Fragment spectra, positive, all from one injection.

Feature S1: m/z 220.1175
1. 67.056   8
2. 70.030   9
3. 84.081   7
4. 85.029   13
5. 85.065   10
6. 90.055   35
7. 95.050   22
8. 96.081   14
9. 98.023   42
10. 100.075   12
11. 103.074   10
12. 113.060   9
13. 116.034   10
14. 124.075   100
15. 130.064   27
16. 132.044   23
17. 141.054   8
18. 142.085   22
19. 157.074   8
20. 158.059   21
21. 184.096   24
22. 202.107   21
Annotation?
Likely pantothenic acid, CC(C)(CO)C(O)C(=O)NCCC(=O)O (C9H17NO5, [M+H]+). Likely class: Organooxygen compounds. Estimated probability 0.80. Retention 0.5 min.
Peaks:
- 202.107: C9H16NO4+ loss of H2O
- 184.096: C9H14NO3+ loss of 2 H2O
- 142.085: C7H12NO2+ loss of C2H6O3
- 141.054: C7H9O3+ loss of C2H9NO2
- 132.044: C8H6NO+ loss of CH12O4
- 130.064: C9H8N+ loss of H10O5
- 124.075: C7H10NO+ loss of C2H8O4
- 116.034: C4H6NO3+
- 113.060: C6H9O2+
- 103.074: C5H11O2+
- 100.075: C5H10NO+
- 98.023: C4H4NO2+
- 96.081: C6H10N+
- 95.050: C6H7O+
- 90.055: C3H8NO2+
- 85.065: C5H9O+
- 85.029: C4H5O2+
- 84.081: C5H10N+
- 70.030: C3H4NO+
- 67.056: C5H7+
Structure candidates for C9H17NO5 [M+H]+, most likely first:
- pantothenic acid, CC(C)(CO)C(O)C(=O)NCCC(=O)O (0.80)
- 3-[(3,5-dihydroxy-3-methylpentanoyl)amino]propanoic acid, CC(O)(CCO)CC(=O)NCCC(=O)O (0.03)
- none of these (0.17)

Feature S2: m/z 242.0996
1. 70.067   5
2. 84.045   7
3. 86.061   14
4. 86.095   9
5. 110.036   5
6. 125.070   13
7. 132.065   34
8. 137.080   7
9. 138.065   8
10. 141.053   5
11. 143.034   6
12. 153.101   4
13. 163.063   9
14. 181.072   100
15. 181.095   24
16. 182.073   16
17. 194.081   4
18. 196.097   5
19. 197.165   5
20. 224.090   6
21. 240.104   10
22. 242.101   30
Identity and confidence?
Tentatively pantothenic acid, CC(C)(CO)C(O)C(=O)NCCC(=O)O or a related isomer (C9H17NO5, [M+Na]+). This ion alone may not settle the call. Estimated probability 0.61. Retention 0.6 min.
Peaks:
- 242.101: C9H17NNaO5+ precursor
- 224.090: C9H15NNaO4+ loss of H2O
- 196.097: C8H15NNaO3+ loss of CH2O2
- 194.081: C8H13NNaO3+ loss of CH4O2
- 143.034: C6H7O4+ loss of C3H10NNaO
- 141.053: C5H10NaO3+
- 137.080: C5H13O4+
- 132.065: C5H10NO3+
- 86.095: C5H12N+
- 86.061: C4H8NO+
- 84.045: C4H6NO+
- 70.067: C4H8N+

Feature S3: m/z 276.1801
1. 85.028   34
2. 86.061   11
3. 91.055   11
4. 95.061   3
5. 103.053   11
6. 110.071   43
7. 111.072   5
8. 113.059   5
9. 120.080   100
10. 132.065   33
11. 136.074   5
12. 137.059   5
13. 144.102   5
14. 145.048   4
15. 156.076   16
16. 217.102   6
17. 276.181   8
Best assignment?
Probably CAR 6:0;O, C13H25NO5, as [M+H]+. Estimated probability 0.74. Retention 0.8 min.
Peaks:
- 276.181: C13H26NO5+ precursor
- 145.048: C6H9O4+
- 144.102: C7H14NO2+
- 137.059: C8H9O2+
- 136.074: C8H10NO+
- 132.065: C5H10NO3+
- 120.080: C8H10N+
- 113.059: C6H9O2+
- 103.053: C8H7+
- 91.055: C7H7+
- 86.061: C4H8NO+
- 85.028: C4H5O2+

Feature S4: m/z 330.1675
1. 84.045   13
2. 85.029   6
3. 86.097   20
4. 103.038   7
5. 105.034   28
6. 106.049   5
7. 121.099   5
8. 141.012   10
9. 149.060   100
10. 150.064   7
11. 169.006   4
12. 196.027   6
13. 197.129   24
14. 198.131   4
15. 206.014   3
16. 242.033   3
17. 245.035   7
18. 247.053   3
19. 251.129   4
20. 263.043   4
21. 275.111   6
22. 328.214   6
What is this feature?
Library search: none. Ranked ion formulas (unconfirmed): C17H25NNaO4+ (74% of fragment height). Small ions: 106.049 C3H8NO3+, 103.038 C4H7O3+, 86.097 C5H12N+, 85.029 C4H5O2+. Commonly read as 86.097 (leucine or isoleucine immonium), though other structures fit. Retention 1.1 min.

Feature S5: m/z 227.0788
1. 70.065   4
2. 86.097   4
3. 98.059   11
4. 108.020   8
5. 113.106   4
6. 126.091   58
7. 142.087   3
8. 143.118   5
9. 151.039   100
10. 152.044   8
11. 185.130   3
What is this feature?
Tentatively Tryptophan, NC(Cc1c[nH]c2ccccc12)C(=O)O (C11H12N2O2, [M+Na]+). This ion alone may not settle the call. Estimated probability 0.67. Retention 0.8 min.
Peaks:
- 70.065: C4H8N+

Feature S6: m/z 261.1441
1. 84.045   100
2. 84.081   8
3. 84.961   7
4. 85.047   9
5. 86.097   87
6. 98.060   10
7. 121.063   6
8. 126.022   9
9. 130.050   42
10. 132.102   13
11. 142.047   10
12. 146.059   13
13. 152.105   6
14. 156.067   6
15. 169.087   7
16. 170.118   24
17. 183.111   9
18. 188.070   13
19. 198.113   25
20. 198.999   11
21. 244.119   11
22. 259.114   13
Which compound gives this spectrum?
[M+H]+ of C11H20N2O5; probably gamma-Glutamylleucine, CC(C)CC(NC(=O)CCC(N)C(=O)O)C(=O)O or a near isomer. Estimated probability 0.87. Retention 1.0 min.
Peaks:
- 244.119: C11H18NO5+ loss of NH3
- 198.113: C10H16NO3+ loss of CH5NO2
- 183.111: C9H15N2O2+ loss of C2H6O3
- 170.118: C9H16NO2+ loss of C2H5NO3
- 169.087: C9H13O3+ loss of C2H8N2O2
- 156.067: C7H10NO3+
- 152.105: C9H14NO+
- 146.059: C9H8NO+
- 132.102: C6H14NO2+
- 130.050: C5H8NO3+
- 121.063: C3H9N2O3+
- 98.060: C5H8NO+
- 86.097: C5H12N+
- 84.081: C5H10N+
- 84.045: C4H6NO+
Structure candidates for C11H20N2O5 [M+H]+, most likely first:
- gamma-Glutamylleucine, CC(C)CC(NC(=O)CCC(N)C(=O)O)C(=O)O (0.45)
- gamma-Glu-Ile, CCC(C)C(NC(=O)CCC(N)C(=O)O)C(=O)O (0.05)
- CC(C)CC(NC(CCC(N)=O)C(=O)O)C(=O)O (0.04)
- Glu-Leu, CC(C)CC(NC(=O)C(N)CCC(=O)O)C(=O)O (0.03)
- none of these (0.43)

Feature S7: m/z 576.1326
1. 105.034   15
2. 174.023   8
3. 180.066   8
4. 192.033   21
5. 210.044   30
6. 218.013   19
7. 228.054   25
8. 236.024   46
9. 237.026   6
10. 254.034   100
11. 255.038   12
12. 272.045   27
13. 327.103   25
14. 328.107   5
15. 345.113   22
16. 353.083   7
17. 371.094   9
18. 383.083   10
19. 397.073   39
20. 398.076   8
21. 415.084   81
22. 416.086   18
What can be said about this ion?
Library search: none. Ranked ion formulas (unconfirmed): C30H26NO9S+ (100% of fragment height). Retention 1.3 min.

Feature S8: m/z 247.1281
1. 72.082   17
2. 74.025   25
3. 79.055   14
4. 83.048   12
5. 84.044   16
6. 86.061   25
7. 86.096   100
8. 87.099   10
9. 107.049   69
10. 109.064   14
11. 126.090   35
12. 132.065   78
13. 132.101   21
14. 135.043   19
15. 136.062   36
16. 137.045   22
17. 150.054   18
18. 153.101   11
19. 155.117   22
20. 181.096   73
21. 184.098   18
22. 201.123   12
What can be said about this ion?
C10H19N2O5+; most likely C10H18N2O5 as [M+H]+. No structure assigned. Likely class: Carboxylic acids and derivatives. A better scan would help confirm this. Estimated probability 0.90. Retention 0.6 min.
Peaks:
- 201.123: C9H17N2O3+ loss of CH2O2
- 184.098: C9H14NO3+ loss of CH5NO2
- 181.096: C9H13N2O2+ loss of CH6O3
- 155.117: C8H15N2O+ loss of C2H4O4
- 153.101: C8H13N2O+ loss of C2H6O4
- 150.054: C8H8NO2+ loss of C2H11NO3
- 137.045: C4H9O5+
- 136.062: C4H10NO4+
- 135.043: C8H7O2+
- 132.101: C6H14NO2+
- 132.065: C5H10NO3+
- 126.090: C7H12NO+
- 109.064: C7H9O+
- 107.049: C7H7O+
- 86.096: C5H12N+
- 86.061: C4H8NO+
- 84.044: C4H6NO+
- 83.048: C5H7O+
- 79.055: C6H7+
- 74.025: C2H4NO2+
- 72.082: C4H10N+
Structure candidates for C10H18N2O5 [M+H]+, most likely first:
- gamma-glutamylvaline, CC(C)C(NC(=O)CCC(N)C(=O)O)C(=O)O (0.21)
- 2-amino-5-[[(1S)-1-carboxybutyl]amino]-5-oxopentanoic acid, CCCC(NC(=O)CCC(N)C(=O)O)C(=O)O (0.04)
- none of these (0.75)

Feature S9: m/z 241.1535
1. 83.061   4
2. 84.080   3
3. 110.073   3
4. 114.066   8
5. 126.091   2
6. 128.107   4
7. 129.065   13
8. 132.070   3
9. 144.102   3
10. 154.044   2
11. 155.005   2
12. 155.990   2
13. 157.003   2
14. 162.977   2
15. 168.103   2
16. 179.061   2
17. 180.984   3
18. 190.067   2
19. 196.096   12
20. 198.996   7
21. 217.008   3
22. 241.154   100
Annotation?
Ion formula C12H21N2O3+; adduct and structure open. A better scan would help confirm this. Estimated probability 0.93. Retention 0.3 min.
Peaks:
- 241.154: C12H21N2O3+ precursor
- 196.096: C10H14NO3+ loss of C2H7N
- 168.103: C9H14NO2+ loss of C3H7NO
- 144.102: C7H14NO2+ loss of C5H7NO
- 129.065: C5H9N2O2+
- 128.107: C7H14NO+
- 126.091: C7H12NO+
- 84.080: C5H10N+
- 83.061: C4H7N2+

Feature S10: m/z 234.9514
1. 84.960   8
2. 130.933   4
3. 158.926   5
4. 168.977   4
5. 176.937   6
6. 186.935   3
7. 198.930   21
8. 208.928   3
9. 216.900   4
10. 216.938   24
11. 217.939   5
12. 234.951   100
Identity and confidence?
Likely inorganic or metal-containing ion. Estimated probability 0.80. Retention 0.0 min.

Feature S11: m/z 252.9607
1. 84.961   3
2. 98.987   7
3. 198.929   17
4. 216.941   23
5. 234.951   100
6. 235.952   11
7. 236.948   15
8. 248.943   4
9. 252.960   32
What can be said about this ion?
Likely inorganic or metal-containing ion. Estimated probability 0.80. Retention 0.1 min.

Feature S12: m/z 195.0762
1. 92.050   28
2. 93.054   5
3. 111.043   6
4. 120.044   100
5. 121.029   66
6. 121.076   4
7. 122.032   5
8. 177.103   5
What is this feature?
Likely 4-Aminohippuric acid, Nc1ccc(C(=O)NCC(=O)O)cc1 (C9H10N2O3, [M+H]+). Likely class: Benzene and substituted derivatives. Estimated probability 0.80. Retention 0.7 min.
Peaks:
- 121.029: C7H5O2+ loss of C2H6N2O
- 120.044: C7H6NO+ loss of C2H5NO2
- 111.043: C6H7O2+ loss of C3H4N2O
- 92.050: C6H6N+
Structure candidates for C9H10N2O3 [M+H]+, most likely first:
- 4-Aminohippuric acid, Nc1ccc(C(=O)NCC(=O)O)cc1 (0.80)
- none of these (0.20)

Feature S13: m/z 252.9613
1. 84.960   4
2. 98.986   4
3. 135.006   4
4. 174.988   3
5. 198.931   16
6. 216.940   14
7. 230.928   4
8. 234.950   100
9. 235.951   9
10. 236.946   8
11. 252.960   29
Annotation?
Likely inorganic or metal-containing ion. Estimated probability 0.80. Retention 0.2 min.

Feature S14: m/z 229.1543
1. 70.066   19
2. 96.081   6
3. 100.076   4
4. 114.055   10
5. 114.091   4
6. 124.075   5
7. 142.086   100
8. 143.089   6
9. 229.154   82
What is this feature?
Tentatively Tmap, CC(C(=O)N1CCCC1C(=O)[O-])[N+](C)(C)C (C11H21N2O3, [M]+). Estimated probability 0.68. Retention 0.4 min.
Peaks:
- 229.154: C11H21N2O3+ precursor
- 142.086: C7H12NO2+ loss of C4H9NO
- 124.075: C7H10NO+
- 114.055: C5H8NO2+
- 100.076: C5H10NO+
- 96.081: C6H10N+
- 70.066: C4H8N+
Structure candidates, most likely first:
- Tmap, CC(C(=O)N1CCCC1C(=O)[O-])[N+](C)(C)C as [M]+ (0.68)
- C[N+](C)(C)CCC(=O)N1CCCC1C(=O)O as [M]+ (in silico) (0.03)
- none of these (0.29)

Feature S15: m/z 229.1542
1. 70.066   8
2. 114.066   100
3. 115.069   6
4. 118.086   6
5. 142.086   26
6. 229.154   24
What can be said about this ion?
Ion formula probably C11H21N2O3+. A better scan would help confirm this. Some main peaks are unassigned, so the spectrum may be mixed. Retention 0.3 min.

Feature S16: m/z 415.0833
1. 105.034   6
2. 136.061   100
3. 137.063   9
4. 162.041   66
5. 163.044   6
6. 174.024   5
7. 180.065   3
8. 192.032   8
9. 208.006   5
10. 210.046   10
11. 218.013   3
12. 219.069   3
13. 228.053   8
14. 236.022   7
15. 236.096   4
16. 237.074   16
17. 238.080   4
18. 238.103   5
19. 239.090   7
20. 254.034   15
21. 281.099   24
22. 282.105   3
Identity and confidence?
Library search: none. Ranked ion formulas (unconfirmed): C16H19N2O9S+ (100% of fragment height). Retention 1.4 min.

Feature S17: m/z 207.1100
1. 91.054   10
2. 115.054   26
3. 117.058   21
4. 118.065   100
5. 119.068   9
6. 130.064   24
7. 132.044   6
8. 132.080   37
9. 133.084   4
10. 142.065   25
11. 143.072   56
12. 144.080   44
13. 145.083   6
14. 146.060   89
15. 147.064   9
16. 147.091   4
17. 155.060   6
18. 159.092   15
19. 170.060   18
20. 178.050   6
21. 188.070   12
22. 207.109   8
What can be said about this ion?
Likely N-[3-(2-oxopyrrolidin-1-yl)propyl]acetamide, CC(=O)NCCCN1CCCC1=O (C9H16N2O2, [M+Na]+). This ion alone may not settle the call. Estimated probability 0.73. Retention 0.7 min.
Peaks:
- 207.109: C9H16N2NaO2+ precursor
- 146.060: C7H9NNaO+ loss of C2H7NO
- 144.080: C8H11NNa+ loss of CH5NO2
- 118.065: C8H8N+ loss of CH8NNaO2
- 115.054: C9H7+ loss of H9N2NaO2
- 91.054: C7H7+

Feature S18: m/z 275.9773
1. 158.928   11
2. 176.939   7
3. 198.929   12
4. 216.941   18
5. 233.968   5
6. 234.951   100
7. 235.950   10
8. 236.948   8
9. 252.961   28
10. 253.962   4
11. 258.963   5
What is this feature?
Likely inorganic or metal-containing ion. Estimated probability 0.80. Retention 0.2 min.

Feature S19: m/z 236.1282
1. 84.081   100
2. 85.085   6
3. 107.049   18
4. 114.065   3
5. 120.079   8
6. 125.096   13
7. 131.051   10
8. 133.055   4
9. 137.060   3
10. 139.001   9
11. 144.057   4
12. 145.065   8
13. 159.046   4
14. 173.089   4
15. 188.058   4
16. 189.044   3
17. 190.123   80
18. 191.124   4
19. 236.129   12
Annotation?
C13H18NO3+; most likely C13H17NO3 as [M+H]+. No structure assigned. Estimated probability 0.89. Retention 0.9 min.
Peaks:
- 236.129: C13H18NO3+ precursor
- 190.123: C12H16NO+ loss of CH2O2
- 145.065: C10H9O+ loss of C3H9NO2
- 125.096: C8H13O+
- 120.079: C8H10N+
- 107.049: C7H7O+
- 84.081: C5H10N+
Structure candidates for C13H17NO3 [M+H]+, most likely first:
- 2-(4-hydroxyphenyl)-2-[(2R)-piperidin-2-yl]acetic acid, O=C(O)C(c1ccc(O)cc1)C1CCCCN1 (0.13)
- O=C(O)C(c1ccccc1O)C1CCCCN1 (in silico) (0.08)
- none of these (0.79)

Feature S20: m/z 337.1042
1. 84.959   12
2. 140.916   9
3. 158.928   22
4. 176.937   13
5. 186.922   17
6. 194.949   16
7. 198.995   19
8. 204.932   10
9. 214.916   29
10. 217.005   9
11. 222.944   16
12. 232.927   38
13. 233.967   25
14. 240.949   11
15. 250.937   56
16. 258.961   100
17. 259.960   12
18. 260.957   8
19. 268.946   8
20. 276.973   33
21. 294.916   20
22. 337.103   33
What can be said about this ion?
Ion formula probably C18H18NaO5+. This ion alone may not settle the call. Some main peaks are unassigned, so the spectrum may be mixed. Retention 0.0 min.

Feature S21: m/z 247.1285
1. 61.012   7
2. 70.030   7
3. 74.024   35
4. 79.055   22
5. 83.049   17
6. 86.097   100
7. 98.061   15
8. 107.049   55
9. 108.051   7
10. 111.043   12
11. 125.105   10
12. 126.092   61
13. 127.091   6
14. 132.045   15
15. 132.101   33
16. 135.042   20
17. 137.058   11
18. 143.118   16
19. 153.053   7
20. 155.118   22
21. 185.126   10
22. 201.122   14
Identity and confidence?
C10H19N2O5+; most likely C10H18N2O5 as [M+H]+. No structure assigned. Estimated probability 0.78. Retention 0.7 min.
Peaks:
- 201.122: C9H17N2O3+ loss of CH2O2
- 155.118: C8H15N2O+ loss of C2H4O4
- 153.053: C8H9O3+ loss of C2H10N2O2
- 143.118: C7H15N2O+
- 135.042: C8H7O2+
- 132.101: C6H14NO2+
- 132.045: C8H6NO+
- 126.092: C7H12NO+
- 111.043: C6H7O2+
- 107.049: C7H7O+
- 98.061: C5H8NO+
- 86.097: C5H12N+
- 83.049: C5H7O+
- 79.055: C6H7+
- 74.024: C2H4NO2+
- 70.030: C3H4NO+

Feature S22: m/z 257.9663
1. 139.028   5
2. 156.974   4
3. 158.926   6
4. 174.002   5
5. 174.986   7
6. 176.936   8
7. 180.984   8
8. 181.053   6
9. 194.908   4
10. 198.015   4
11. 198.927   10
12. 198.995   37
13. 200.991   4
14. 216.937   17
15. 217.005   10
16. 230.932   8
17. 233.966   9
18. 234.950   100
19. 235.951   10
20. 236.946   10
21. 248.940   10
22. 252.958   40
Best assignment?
Likely inorganic or metal-containing ion. Estimated probability 0.80. Retention 0.1 min.

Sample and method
Species: Homo sapiens
Acquired on: impact
Study design: Untargeted LC-MS/MS metabolomics of human urine and stool samples from people with type 1 diabetes and non-diabetic controls, with normal or overweight status. The design supports comparing disease groups and body-weight groups.
Method: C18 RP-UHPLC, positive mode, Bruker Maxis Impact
Material: Urine
Clinical group: type 1 diabetes
Dataset: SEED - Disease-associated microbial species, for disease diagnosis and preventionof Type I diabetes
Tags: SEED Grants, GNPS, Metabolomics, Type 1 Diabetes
